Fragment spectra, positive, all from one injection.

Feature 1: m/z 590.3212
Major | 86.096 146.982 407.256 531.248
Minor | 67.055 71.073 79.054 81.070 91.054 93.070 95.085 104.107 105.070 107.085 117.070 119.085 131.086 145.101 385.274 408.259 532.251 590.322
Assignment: Tentatively the lipid LPC 22:6 (C30H50NO7P, [M+Na]+). tR 6.0 min.
Assigned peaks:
  67.055 = C5H7+
  79.054 = C6H7+
  81.070 = C6H9+
  86.096 = C5H12N+
  91.054 = C7H7+
  93.070 = C7H9+
  95.085 = C7H11+
  104.107 = C5H14NO+
  105.070 = C8H9+
  119.085 = C9H11+
  131.086 = C10H11+
  146.982 = C2H5NaO4P+
  385.274 = C25H37O3+
  531.248 = C27H41NaO7P+ (loss of C3H9N)
  590.322 = C30H50NNaO7P+ precursor

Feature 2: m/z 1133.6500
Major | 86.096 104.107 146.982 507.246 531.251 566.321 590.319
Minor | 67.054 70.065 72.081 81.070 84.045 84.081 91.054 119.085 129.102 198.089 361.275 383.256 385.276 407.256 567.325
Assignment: Tentatively the lipid LPC 21:5 (C29H50NO7P, [2M+Na]+). This ion alone may not settle the call. tR 6.0 min.
Assigned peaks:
  67.054 = C5H7+
  70.065 = C4H8N+
  84.045 = C4H6NO+
  86.096 = C5H12N+
  104.107 = C5H14NO+
  146.982 = C2H5NaO4P+

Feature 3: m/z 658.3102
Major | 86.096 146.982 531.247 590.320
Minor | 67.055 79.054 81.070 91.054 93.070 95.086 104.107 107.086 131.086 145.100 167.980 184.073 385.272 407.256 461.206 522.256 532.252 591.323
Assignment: Low-mass fragments fit 104.107 C5H14NO+, 93.070 C7H9+, 86.096 C5H12N+. tR 6.0 min.
